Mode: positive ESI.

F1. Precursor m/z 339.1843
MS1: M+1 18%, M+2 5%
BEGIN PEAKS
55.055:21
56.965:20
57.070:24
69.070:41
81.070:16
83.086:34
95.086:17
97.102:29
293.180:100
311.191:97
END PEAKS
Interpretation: Neutral losses: CO to 311.191, CH2O2 to 293.180. By mass alone: 97.102 C7H13+, 95.086 C7H11+, 83.086 C6H11+, 81.070 C6H9+, 69.070 C5H9+, 57.070 C4H9+, 55.055 C4H7+. Candidate ion formulas, none certain: C15H31O6S+, score 0.37. RT 11.6 min. Energy setting: 35.

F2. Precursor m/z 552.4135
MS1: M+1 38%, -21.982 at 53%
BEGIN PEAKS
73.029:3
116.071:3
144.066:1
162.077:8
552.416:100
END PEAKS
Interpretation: Likely formula C32H55N3O3 ([M+Na]+, ion C32H55N3NaO3+). This ion alone may not settle the call. Estimated probability 0.77. RT 11.6 min. Energy setting: 35.
Peak assignments: 73.029 = C3H5O2+; 116.071 = C5H10NO2+; 144.066 = C6H10NO3+; 552.416 = C32H55N3NaO3+ precursor

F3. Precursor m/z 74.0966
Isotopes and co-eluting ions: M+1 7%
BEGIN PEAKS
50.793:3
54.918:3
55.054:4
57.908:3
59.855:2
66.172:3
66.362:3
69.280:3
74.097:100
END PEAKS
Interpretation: Tentative composition C4H12N+. RT 11.7 min. Energy setting: 35.

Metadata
Sample origin: Vibrio cholerae
Acquired on: Thermo Fusion Orbitrap
Run details: material: bacterial cells; genotype: wild type; strain: N16961 background; method: rp pos; sample source: Bacterial origin
Project: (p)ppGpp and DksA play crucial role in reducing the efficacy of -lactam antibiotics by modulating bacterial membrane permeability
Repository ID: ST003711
